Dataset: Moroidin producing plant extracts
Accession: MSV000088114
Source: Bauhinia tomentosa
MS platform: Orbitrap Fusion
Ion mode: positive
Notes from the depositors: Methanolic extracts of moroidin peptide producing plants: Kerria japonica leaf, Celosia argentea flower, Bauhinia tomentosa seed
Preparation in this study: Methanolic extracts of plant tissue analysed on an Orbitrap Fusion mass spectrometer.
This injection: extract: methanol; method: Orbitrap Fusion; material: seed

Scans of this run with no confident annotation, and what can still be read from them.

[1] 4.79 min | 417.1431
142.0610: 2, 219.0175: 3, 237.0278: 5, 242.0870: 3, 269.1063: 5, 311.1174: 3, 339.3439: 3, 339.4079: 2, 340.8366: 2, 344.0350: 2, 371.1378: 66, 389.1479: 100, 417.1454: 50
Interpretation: Neutral losses: CO to 389.1479, CH2O2 to 371.1378.

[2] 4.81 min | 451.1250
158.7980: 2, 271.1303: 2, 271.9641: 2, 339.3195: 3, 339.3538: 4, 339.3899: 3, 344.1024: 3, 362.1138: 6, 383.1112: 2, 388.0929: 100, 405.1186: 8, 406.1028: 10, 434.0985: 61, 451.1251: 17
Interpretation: Neutral losses: NH3 to 434.0985, CH3NO to 406.1028. Tentative formulas, best first: C22H19N4O7+ 0.84; C19H25ClN2NaO7+ 0.10. If right, neutral C22H18N4O7, [M+H]+. If C22H19N4O7+: assigned ions: 434.0985 C22H16N3O7+, 406.1028 C21H16N3O6+, 405.1186 C21H17N4O5+, 388.0929 C21H14N3O5+, 362.1138 C20H16N3O4+.

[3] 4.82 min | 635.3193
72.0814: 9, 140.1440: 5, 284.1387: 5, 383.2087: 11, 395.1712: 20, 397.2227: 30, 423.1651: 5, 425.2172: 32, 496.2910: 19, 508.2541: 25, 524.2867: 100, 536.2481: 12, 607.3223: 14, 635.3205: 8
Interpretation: Ion formula probably C33H43N6O7+. Another ion of the same compound would help confirm this. (p = 0.63).
Annotated peaks: 72.0814 = C4H10N+; 140.1440 = C9H18N+; 383.2087 = C21H27N4O3+; 395.1712 = C21H23N4O4+; 425.2172 = C20H31N3O7+•; 496.2910 = C27H38N5O4+; 524.2867 = C28H38N5O5+; 635.3205 = C33H43N6O7+ precursor

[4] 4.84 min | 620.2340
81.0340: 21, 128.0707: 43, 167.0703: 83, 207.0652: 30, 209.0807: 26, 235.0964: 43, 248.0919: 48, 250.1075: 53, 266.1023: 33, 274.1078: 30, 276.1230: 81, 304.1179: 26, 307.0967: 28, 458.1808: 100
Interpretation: Ion formula probably C30H38NO13+. (p = 0.61).
Annotated peaks: 81.0340 = C5H5O+; 128.0707 = C6H10NO2+; 167.0703 = C9H11O3+; 207.0652 = C11H11O4+; 209.0807 = C11H13O4+; 235.0964 = C13H15O4+; 248.0919 = C13H14NO4+; 250.1075 = C13H16NO4+; 266.1023 = C13H16NO5+; 274.1078 = C15H16NO4+; 276.1230 = C15H18NO4+; 304.1179 = C16H18NO5+; 307.0967 = C19H15O4+; 458.1808 = C24H28NO8+

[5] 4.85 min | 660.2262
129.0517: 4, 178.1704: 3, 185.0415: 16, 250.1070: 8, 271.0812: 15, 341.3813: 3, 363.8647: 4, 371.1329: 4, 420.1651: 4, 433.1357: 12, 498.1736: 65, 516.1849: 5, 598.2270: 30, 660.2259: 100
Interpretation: Ion formula probably C30H39NNaO14+. (p = 0.70).
Annotated peaks: 129.0517 = C4H10NaO3+; 185.0415 = C6H10NaO5+; 250.1070 = C13H16NO4+; 271.0812 = C12H15O7+; 371.1329 = C17H23O9+; 420.1651 = C21H26NO8+; 433.1357 = C18H25O12+; 498.1736 = C24H29NNaO9+; 516.1849 = C24H31NNaO10+; 598.2270 = C29H37NNaO11+ loss of CH2O3; 660.2259 = C30H39NNaO14+ precursor

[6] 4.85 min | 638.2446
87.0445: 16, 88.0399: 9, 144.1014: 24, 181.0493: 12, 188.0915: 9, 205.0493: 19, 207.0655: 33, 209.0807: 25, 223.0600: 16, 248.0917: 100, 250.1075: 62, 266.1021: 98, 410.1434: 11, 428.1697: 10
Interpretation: Ion formula probably C30H40NO14+. (p = 0.80).
Annotated peaks: 87.0445 = C4H7O2+; 88.0399 = C3H6NO2+; 144.1014 = C7H14NO2+; 181.0493 = C9H9O4+; 188.0915 = C8H14NO4+; 205.0493 = C11H9O4+; 207.0655 = C11H11O4+; 209.0807 = C11H13O4+; 223.0600 = C11H11O5+; 248.0917 = C13H14NO4+; 250.1075 = C13H16NO4+; 266.1021 = C13H16NO5+; 410.1434 = C16H26O12+•; 428.1697 = C23H26NO7+

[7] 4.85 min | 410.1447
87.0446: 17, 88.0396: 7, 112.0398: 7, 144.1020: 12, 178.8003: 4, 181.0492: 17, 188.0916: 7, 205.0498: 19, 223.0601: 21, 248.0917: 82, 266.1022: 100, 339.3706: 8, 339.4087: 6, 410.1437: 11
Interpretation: Ion formula probably C19H24NO9+. (p = 0.82).
Annotated peaks: 87.0446 = C4H7O2+; 88.0396 = C3H6NO2+; 112.0398 = C5H6NO2+; 144.1020 = C7H14NO2+; 181.0492 = C9H9O4+; 188.0916 = C8H14NO4+; 205.0498 = C11H9O4+; 223.0601 = C11H11O5+; 248.0917 = C13H14NO4+; 266.1022 = C13H16NO5+; 410.1437 = C19H24NO9+ precursor

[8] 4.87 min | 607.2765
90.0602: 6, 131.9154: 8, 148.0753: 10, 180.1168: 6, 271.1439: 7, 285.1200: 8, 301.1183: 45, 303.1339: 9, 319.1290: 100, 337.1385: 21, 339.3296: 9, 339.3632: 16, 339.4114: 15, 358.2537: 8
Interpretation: Ion formula probably C32H39N4O8+. (p = 0.66).
Annotated peaks: 148.0753 = C9H10NO+; 271.1439 = C16H19N2O2+; 285.1200 = C11H17N4O5+; 301.1183 = C16H17N2O4+; 303.1339 = C16H19N2O4+; 319.1290 = C16H19N2O5+; 358.2537 = C26H32N+

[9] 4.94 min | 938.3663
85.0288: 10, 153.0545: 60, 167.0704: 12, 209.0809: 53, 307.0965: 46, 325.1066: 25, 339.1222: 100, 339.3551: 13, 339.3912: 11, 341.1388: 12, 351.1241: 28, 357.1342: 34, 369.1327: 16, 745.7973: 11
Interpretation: Small ions: 153.0545 C8H9O3+, 85.0288 C4H5O2+.

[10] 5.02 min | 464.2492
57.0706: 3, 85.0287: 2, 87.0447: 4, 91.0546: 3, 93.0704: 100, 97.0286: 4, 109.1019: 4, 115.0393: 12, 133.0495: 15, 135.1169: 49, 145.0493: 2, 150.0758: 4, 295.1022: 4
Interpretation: Tentatively CC1(C)C2C=C(COC3OC(COC4OCC(O)(CO)C4O)C(O)C(O)C3O)CC1C2 or a related isomer (C21H34O10, [M+NH4]+). (p = 0.51).
Annotated peaks: 93.0704 = C7H9+; 115.0393 = C5H7O3+; 133.0495 = C5H9O4+; 135.1169 = C10H15+; 295.1022 = C11H19O9+
Candidates for C21H34O10 [M+NH4]+, with the chance of each: CC1(C)C2CC=C(COC3OC(COC4OCC(O)(CO)C4O)C(O)C(O)C3O)C1C2 7%; CC1(C)C2CC=C(COC3OC(COC4OC(CO)C(O)C4O)C(O)C(O)C3O)C1C2 6%; CC1(C)C2C=C(COC3OC(COC4OCC(O)(CO)C4O)C(O)C(O)C3O)CC1C2 6%; CC1(C)C2CC=C(COC3OC(COC4OCC(O)C(O)C4O)C(O)C(O)C3O)C1C2 5%; none of these 76%

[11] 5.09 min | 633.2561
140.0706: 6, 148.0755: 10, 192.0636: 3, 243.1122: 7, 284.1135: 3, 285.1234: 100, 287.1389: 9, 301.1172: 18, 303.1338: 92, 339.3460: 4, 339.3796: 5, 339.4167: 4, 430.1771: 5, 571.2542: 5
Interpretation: Likely formula C33H36N4O9 ([M+H]+, ion C33H37N4O9+). Likely class: Tetrapyrroles and derivatives. (p = 0.76).
Annotated peaks: 140.0706 = C7H10NO2+; 148.0755 = C9H10NO+; 243.1122 = C14H15N2O2+; 285.1234 = C16H17N2O3+; 287.1389 = C16H19N2O3+; 303.1338 = C16H19N2O4+; 430.1771 = C25H24N3O4+; 571.2542 = C32H35N4O6+ loss of CH2O3

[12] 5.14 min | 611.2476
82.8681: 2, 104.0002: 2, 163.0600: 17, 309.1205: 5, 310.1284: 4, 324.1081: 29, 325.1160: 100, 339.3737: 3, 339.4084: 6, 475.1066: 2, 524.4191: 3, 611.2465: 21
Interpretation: Likely formula C32H36N4O7 ([M+Na]+, ion C32H36N4NaO7+). Another ion of the same compound would help confirm this. (p = 0.82).
Annotated peaks: 324.1081 = C15H18NO7+; 325.1160 = C16H18N2NaO4+; 611.2465 = C32H36N4NaO7+ precursor

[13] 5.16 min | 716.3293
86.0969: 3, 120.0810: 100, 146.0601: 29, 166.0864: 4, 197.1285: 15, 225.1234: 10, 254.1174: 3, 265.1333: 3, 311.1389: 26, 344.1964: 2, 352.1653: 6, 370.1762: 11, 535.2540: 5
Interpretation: Likely formula C38H45N5O9 ([M+H]+, ion C38H46N5O9+). Likely class: Polypeptides. (p = 0.74).
Annotated peaks: 120.0810 = C8H10N+; 146.0601 = C9H8NO+; 166.0864 = C9H12NO2+; 197.1285 = C10H17N2O2+; 225.1234 = C11H17N2O3+; 311.1389 = C18H19N2O3+; 352.1653 = C20H22N3O3+; 370.1762 = C20H24N3O4+; 535.2540 = C29H35N4O6+

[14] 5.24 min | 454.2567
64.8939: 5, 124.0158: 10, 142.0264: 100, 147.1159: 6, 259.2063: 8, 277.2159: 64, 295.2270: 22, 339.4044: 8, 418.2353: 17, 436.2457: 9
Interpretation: Neutral losses: 2 H2O to 418.2353. Tentative formulas, best first: C20H41NO8P+ 0.87; C25H37NNaO5+ 0.08. If right, neutral C20H40NO8P, [M+H]+. If C20H41NO8P+: main product ions: 436.2457 C20H39NO7P+, 418.2353 C20H37NO6P+, 295.2270 C18H31O3+, 277.2159 C18H29O2+, 259.2063 C18H27O+, 142.0264 C2H9NO4P+, 124.0158 C2H7NO3P+.

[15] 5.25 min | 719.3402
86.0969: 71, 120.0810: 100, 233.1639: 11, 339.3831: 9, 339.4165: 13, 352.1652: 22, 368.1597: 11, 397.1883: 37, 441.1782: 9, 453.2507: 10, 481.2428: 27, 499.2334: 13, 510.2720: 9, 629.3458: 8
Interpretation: Small ions: 120.0810 C8H10N+, 86.0969 C5H12N+.

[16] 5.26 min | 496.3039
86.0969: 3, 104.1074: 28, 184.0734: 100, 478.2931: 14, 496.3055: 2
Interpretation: Probably PC 15:0, C23H46NO8P, as [M+H]+. (p = 0.83).
Annotated peaks: 104.1074 = C5H14NO+; 184.0734 = C5H15NO4P+; 478.2931 = C23H45NO7P+ loss of H2O; 496.3055 = C23H47NO8P+ precursor

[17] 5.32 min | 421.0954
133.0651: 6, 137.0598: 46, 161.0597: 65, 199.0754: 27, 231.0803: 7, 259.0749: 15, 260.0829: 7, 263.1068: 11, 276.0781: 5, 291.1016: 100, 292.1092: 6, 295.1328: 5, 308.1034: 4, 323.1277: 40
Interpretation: Ion formula probably C20H21O8S+. (p = 0.61).
Annotated peaks: 133.0651 = C9H9O+; 137.0598 = C8H9O2+; 161.0597 = C10H9O2+; 199.0754 = C13H11O2+; 231.0803 = C17H11O+; 259.0749 = C18H11O2+; 263.1068 = C18H15O2+; 291.1016 = C19H15O3+; 295.1328 = C19H19O3+; 323.1277 = C20H19O4+ loss of H2O4S

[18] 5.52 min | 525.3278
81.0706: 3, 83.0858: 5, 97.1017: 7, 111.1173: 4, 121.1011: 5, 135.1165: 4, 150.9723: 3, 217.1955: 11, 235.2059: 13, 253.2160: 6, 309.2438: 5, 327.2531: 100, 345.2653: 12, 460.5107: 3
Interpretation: Tentatively the lipid MGMG 16:0;O2 (C25H48O11, [M+H]+). (p = 0.74).
Annotated peaks: 83.0858 = C6H11+; 97.1017 = C7H13+; 121.1011 = C9H13+; 217.1955 = C16H25+; 235.2059 = C16H27O+; 253.2160 = C16H29O2+; 327.2531 = C19H35O4+

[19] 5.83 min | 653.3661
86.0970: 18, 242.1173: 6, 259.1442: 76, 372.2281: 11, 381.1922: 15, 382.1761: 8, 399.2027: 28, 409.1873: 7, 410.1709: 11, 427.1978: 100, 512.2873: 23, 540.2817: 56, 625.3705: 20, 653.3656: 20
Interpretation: Ion formula probably C34H49N6O7+. (p = 0.51).
Annotated peaks: 86.0970 = C5H12N+; 242.1173 = C15H16NO2+; 259.1442 = C15H19N2O2+; 372.2281 = C21H30N3O3+; 382.1761 = C21H24N3O4+; 399.2027 = C21H27N4O4+; 409.1873 = C22H25N4O4+; 410.1709 = C22H24N3O5+; 427.1978 = C22H27N4O5+; 512.2873 = C27H38N5O5+; 540.2817 = C28H38N5O6+; 625.3705 = C33H49N6O6+ loss of CO; 653.3656 = C34H49N6O7+ precursor

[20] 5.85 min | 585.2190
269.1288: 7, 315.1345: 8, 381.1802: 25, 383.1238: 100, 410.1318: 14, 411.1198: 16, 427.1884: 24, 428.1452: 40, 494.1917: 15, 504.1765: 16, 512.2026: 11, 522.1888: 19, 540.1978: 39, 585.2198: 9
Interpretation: Neutral losses: CH3NO to 540.1978. Tentative formulas, best first: C28H33N4O10+ 0.20.

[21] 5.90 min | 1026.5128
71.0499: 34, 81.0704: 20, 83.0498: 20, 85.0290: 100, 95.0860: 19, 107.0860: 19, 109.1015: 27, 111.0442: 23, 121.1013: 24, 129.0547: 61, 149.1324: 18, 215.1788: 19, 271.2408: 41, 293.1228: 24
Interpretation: Tentatively C=CC(C)(CCC=C(C)CCC=C(C)CCC=C(C)COC1OC(COC(=O)CC(=O)O)C(OC2OC(C)C(O)C(O)C2O)C(O)C1O)OC1OC(CO)C(OC2OC(C)C(O)C(O)C2O)C(O)C1O or a related isomer (C47H76O23, [M+NH4]+). (p = 0.52).
Annotated peaks: 71.0499 = C4H7O+; 81.0704 = C6H9+; 83.0498 = C5H7O+; 85.0290 = C4H5O2+; 95.0860 = C7H11+; 107.0860 = C8H11+; 109.1015 = C8H13+; 111.0442 = C6H7O2+; 121.1013 = C9H13+; 129.0547 = C6H9O3+; 149.1324 = C11H17+; 215.1788 = C16H23+; 293.1228 = C12H21O8+
Candidates for C47H76O23 [M+NH4]+, with the chance of each: C=CC(C)(CCC=C(C)CCC=C(C)CCC=C(C)COC1OC(COC(=O)CC(=O)O)C(OC2OC(C)C(O)C(O)C2O)C(O)C1O)OC1OC(CO)C(OC2OC(C)C(O)C(O)C2O)C(O)C1O 40%; Nicotianoside IV, C=CC(C)(CCC=C(C)CCC=C(C)CCC=C(C)COC1OC(CO)C(OC2OC(C)C(O)C(O)C2O)C(O)C1O)OC1OC(COC(=O)CC(=O)O)C(OC2OC(C)C(O)C(O)C2O)C(O)C1O 14%; none of these 46%

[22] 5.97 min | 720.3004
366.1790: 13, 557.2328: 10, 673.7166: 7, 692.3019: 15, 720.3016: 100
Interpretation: Likely formula C38H43N5O8 ([M+Na]+, ion C38H43N5NaO8+). Another ion of the same compound would help confirm this. (p = 0.85).
Annotated peaks: 366.1790 = C19H25N3NaO3+; 720.3016 = C38H43N5NaO8+ precursor

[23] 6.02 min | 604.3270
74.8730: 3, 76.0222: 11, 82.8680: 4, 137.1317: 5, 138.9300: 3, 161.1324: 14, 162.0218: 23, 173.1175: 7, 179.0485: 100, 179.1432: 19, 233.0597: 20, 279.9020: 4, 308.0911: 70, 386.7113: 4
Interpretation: Ion formula probably C28H50N3O9S+. (p = 0.69).
Annotated peaks: 76.0222 = C2H6NS+; 137.1317 = C10H17+; 161.1324 = C12H17+; 162.0218 = C5H8NO3S+; 173.1175 = C9H17O3+; 179.1432 = C12H19O+

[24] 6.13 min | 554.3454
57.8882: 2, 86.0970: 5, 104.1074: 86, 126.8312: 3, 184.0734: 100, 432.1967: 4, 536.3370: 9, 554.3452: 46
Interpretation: Tentatively the lipid PC 18:0;O (C26H52NO9P, [M+H]+). (p = 0.92).
Annotated peaks: 86.0970 = C5H12N+; 104.1074 = C5H14NO+; 184.0734 = C5H15NO4P+; 554.3452 = C26H53NO9P+ precursor

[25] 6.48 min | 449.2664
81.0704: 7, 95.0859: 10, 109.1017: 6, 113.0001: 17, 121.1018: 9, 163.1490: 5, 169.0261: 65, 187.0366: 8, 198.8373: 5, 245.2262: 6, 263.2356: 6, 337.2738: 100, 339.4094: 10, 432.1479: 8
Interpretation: Tentatively CCCCCC=CCC=CCCCCCCCC(=O)OCC(O)COP(=O)(O)OC or a related isomer (C22H41O7P, [M+H]+). (p = 0.51).
Annotated peaks: 81.0704 = C6H9+; 95.0859 = C7H11+; 109.1017 = C8H13+; 113.0001 = CH6O4P+; 121.1018 = C9H13+; 163.1490 = C12H19+; 169.0261 = C4H10O5P+; 187.0366 = C4H12O6P+; 245.2262 = C18H29+; 337.2738 = C21H37O3+
Candidates for C22H41O7P [M+H]+, with the chance of each: CCCCCC=CCC=CCCCCCCCC(=O)OCC(O)COP(=O)(O)OC 46%; CCCCCC=CCC=CCCCCCCCC(=O)OC(CO)COP(=O)(O)OC (in silico) 6%; none of these 48%

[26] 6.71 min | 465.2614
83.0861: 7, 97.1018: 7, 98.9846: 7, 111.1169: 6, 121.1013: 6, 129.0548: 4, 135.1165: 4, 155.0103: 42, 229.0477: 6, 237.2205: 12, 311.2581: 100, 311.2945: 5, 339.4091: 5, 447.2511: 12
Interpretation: Tentatively the lipid LPG 16:1 (C22H43O9P, [M+H-H2O]+). (p = 0.60).
Annotated peaks: 83.0861 = C6H11+; 97.1018 = C7H13+; 98.9846 = H4O4P+; 111.1169 = C8H15+; 121.1013 = C9H13+; 135.1165 = C10H15+; 155.0103 = C3H8O5P+; 229.0477 = C6H14O7P+; 311.2581 = C19H35O3+; 311.2945 = C20H39O2+; 447.2511 = C22H40O7P+ loss of H2O

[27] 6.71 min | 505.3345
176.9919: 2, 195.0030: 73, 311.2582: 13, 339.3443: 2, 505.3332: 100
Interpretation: The ion is C24H50NaO9+. Another ion of the same compound would help confirm this.

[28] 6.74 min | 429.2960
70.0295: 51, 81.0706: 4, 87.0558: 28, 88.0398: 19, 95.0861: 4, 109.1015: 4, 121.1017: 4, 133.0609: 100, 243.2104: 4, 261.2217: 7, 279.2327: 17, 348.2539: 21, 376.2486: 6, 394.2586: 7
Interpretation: Ion formula probably C22H41N2O6+. (p = 0.87).
Annotated peaks: 70.0295 = C3H4NO+; 81.0706 = C6H9+; 87.0558 = C3H7N2O+; 88.0398 = C3H6NO2+; 133.0609 = C4H9N2O3+; 261.2217 = C18H29O+; 279.2327 = C18H31O2+; 348.2539 = C21H34NO3+ loss of CH7NO3; 376.2486 = C22H34NO4+ loss of 2 H2O + NH3; 394.2586 = C22H36NO5+ loss of H2O + NH3

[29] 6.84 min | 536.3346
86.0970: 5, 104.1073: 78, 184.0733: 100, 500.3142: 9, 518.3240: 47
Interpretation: Tentatively the lipid LPC 18:2;O (C26H50NO8P, [M+H]+). (p = 0.95).
Annotated peaks: 86.0970 = C5H12N+; 104.1073 = C5H14NO+; 184.0733 = C5H15NO4P+; 500.3142 = C26H47NO6P+ loss of 2 H2O; 518.3240 = C26H49NO7P+ loss of H2O
